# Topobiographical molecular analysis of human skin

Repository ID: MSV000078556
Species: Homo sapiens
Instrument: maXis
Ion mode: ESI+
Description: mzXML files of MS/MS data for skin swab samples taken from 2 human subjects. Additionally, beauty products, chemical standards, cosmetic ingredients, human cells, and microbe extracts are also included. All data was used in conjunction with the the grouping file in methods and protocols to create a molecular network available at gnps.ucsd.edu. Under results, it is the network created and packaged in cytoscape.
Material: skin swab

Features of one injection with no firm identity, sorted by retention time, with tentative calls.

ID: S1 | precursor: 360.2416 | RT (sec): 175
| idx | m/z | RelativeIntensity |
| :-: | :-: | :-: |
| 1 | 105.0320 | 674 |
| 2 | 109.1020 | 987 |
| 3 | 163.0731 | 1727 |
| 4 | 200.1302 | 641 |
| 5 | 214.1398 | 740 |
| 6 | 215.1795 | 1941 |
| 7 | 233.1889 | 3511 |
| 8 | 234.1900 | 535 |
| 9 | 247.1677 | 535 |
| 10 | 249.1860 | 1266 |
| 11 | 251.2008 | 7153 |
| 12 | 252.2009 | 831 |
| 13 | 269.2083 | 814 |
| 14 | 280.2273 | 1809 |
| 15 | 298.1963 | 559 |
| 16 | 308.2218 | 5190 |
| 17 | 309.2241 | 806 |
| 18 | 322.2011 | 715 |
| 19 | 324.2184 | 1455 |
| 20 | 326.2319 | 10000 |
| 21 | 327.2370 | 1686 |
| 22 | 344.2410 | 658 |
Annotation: Best ion formula, uncertain: C18H34NO6+. Estimated probability 0.70.
Peak formulas, by exact mass: m/z 105.0320 C7H5O+; m/z 109.1020 C8H13+; m/z 163.0731 C10H11O2+; m/z 215.1795 C16H23+; m/z 233.1889 C16H25O+; m/z 247.1677 C16H23O2+; m/z 249.1860 C16H25O2+; m/z 251.2008 C16H27O2+; m/z 269.2083 C16H29O3+; m/z 280.2273 C17H30NO2+; m/z 298.1963 C16H28NO4+; m/z 324.2184 C18H30NO4+

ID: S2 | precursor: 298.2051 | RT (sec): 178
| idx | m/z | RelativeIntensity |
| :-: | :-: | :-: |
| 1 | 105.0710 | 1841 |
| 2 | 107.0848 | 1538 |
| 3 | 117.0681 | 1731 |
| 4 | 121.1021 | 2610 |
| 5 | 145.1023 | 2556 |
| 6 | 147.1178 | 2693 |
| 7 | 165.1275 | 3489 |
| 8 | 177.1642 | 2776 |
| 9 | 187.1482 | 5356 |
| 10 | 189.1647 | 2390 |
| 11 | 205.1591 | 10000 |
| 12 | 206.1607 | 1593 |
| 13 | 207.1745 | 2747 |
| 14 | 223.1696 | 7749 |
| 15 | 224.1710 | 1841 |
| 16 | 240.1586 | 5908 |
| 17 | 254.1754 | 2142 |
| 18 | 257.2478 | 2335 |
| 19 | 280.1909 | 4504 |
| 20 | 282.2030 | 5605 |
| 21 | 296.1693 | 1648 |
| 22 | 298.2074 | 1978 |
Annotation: Best ion formula, uncertain: C16H28NO4+. Estimated probability 0.80.
Peak formulas, by exact mass: m/z 105.0710 C8H9+; m/z 107.0848 C8H11+; m/z 117.0681 C9H9+; m/z 121.1021 C9H13+; m/z 145.1023 C11H13+; m/z 147.1178 C11H15+; m/z 165.1275 C11H17O+; m/z 177.1642 C13H21+; m/z 187.1482 C14H19+; m/z 189.1647 C14H21+; m/z 205.1591 C14H21O+; m/z 207.1745 C14H23O+; m/z 223.1696 C14H23O2+; m/z 240.1586 C13H22NO3+; m/z 254.1754 C14H24NO3+; m/z 280.1909 C16H26NO3+

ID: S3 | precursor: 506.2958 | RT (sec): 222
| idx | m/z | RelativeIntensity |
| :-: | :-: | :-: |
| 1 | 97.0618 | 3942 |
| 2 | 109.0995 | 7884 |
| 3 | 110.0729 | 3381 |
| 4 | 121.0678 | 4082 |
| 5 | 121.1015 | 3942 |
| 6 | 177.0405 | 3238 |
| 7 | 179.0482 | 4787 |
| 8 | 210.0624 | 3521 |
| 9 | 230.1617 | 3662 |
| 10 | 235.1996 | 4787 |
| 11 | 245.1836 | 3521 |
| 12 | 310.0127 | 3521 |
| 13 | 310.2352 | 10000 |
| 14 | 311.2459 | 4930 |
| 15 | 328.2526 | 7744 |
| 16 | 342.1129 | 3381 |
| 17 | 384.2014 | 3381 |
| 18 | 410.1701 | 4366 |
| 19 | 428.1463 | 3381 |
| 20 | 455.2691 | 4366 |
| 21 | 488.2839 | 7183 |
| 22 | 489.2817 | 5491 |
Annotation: Best ion formula, uncertain: C24H44NO10+. The call may need more than this one scan. Estimated probability 0.67.
Peak formulas, by exact mass: m/z 109.0995 C8H13+; m/z 121.1015 C9H13+; m/z 179.0482 C13H7O+; m/z 310.2352 C18H32NO3+; m/z 488.2839 C24H42NO9+

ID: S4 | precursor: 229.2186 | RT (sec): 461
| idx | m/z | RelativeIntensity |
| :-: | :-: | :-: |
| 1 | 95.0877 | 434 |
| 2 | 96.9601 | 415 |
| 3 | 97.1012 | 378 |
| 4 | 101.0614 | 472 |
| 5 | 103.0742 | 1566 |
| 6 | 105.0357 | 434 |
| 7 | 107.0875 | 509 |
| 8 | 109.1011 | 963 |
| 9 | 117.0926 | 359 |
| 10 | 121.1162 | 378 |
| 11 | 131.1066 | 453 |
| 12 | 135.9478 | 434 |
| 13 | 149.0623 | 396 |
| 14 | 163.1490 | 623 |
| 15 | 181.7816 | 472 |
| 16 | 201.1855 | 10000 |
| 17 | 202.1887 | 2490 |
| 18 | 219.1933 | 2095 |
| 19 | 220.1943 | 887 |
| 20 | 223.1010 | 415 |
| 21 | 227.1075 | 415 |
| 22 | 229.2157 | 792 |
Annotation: Ion C14H29O2+, likely [M+H]+ of C14H28O2; structure open. Estimated probability 0.90.
Peak formulas, by exact mass: m/z 103.0742 C5H11O2+; m/z 109.1011 C8H13+; m/z 131.1066 C7H15O2+; m/z 163.1490 C12H19+; m/z 201.1855 C12H25O2+; m/z 229.2157 C14H29O2+ (precursor)
Possible structures for C14H28O2 [M+H]+ (probability): Ethyl dodecanoate, CCCCCCCCCCCC(=O)OCC, p=0.46; something else, p=0.54
